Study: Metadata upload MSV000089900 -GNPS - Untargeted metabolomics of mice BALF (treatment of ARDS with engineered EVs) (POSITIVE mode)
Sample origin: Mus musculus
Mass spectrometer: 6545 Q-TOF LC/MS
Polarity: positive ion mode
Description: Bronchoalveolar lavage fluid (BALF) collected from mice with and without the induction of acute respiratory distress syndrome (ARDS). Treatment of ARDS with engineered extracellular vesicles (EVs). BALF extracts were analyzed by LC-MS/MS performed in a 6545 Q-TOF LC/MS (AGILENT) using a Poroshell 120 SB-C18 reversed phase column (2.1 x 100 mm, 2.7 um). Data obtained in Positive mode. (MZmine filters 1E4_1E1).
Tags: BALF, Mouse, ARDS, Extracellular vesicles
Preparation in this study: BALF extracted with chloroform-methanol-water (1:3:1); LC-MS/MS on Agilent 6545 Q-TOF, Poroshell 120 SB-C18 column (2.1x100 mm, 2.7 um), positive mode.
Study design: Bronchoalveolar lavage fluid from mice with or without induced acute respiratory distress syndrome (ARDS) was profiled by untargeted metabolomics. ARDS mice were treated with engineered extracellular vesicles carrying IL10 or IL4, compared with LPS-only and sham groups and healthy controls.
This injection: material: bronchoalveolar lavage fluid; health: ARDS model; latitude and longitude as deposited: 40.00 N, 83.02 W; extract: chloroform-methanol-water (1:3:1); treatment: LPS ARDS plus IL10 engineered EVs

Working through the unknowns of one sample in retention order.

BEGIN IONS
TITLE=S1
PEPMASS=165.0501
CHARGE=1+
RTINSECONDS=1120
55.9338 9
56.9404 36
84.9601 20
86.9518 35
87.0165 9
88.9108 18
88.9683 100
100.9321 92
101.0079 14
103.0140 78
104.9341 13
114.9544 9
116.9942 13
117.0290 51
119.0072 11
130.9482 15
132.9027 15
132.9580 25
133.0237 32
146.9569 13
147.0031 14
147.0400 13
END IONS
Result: Neutral losses: CH4O to 133.0237, C2H6O to 119.0072.

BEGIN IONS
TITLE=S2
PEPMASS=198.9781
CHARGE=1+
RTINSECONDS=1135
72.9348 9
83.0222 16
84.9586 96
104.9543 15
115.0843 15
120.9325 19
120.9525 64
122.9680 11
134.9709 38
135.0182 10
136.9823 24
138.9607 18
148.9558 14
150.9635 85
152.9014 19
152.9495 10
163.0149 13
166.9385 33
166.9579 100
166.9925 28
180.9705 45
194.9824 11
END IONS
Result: No confident match or formula.

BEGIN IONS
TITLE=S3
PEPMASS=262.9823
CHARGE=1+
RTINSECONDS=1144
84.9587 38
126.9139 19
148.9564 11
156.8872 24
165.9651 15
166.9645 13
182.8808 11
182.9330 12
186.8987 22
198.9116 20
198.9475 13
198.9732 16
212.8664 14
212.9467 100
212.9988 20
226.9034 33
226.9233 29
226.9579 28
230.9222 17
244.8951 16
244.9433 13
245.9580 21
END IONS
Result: Neutral losses: 2 H2O to 226.9579.

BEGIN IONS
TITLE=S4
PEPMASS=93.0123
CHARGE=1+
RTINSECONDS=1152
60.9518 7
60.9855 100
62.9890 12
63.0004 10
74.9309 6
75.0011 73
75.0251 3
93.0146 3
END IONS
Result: Likely formula CH4N2OS ([M+H]+, ion CH5N2OS+).
Chance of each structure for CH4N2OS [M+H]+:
hydroxythiourea, NC(=S)NO (0.07)
diazenyl-methyl-oxidosulfanium, C[S+]([O-])N=N (0.07)
hydroxy (1E)-N-aminomethanimidothioate, NN=CSO (0.04)
hydroxy carbamimidothioate, N=C(N)SO (0.03)
methoxysulfanyldiazene, COSN=N (0.03)
none of these (0.76)

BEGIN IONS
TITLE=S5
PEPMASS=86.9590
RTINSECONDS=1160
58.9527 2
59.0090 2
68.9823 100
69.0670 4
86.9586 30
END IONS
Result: Likely inorganic or metal-containing ion. This scan alone may not settle the call.

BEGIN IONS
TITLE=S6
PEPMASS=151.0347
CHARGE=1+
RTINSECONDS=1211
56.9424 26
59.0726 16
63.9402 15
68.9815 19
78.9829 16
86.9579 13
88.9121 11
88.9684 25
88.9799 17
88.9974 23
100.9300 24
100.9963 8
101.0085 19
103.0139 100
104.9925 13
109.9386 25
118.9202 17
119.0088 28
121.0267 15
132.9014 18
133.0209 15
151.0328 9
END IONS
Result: Neutral losses: C2H6O to 104.9925. Formula candidates: C3H7N2O5+ (score 0.20, explains 31%).

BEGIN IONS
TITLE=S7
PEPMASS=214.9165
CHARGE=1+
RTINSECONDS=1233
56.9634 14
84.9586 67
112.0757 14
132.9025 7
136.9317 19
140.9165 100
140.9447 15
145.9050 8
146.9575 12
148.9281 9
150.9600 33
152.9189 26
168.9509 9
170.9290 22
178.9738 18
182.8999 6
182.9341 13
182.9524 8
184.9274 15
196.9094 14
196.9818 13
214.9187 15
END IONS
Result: Likely inorganic or metal-containing ion. This scan alone may not settle the call.

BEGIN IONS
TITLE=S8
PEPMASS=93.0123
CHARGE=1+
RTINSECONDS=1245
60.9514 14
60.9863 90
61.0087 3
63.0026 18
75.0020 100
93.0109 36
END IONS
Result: Likely formula CH4N2OS ([M+H]+, ion CH5N2OS+).
Chance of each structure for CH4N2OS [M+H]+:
hydroxythiourea, NC(=S)NO (0.07)
diazenyl-methyl-oxidosulfanium, C[S+]([O-])N=N (0.07)
hydroxy (1E)-N-aminomethanimidothioate, NN=CSO (0.04)
hydroxy carbamimidothioate, N=C(N)SO (0.03)
methoxysulfanyldiazene, COSN=N (0.03)
none of these (0.76)
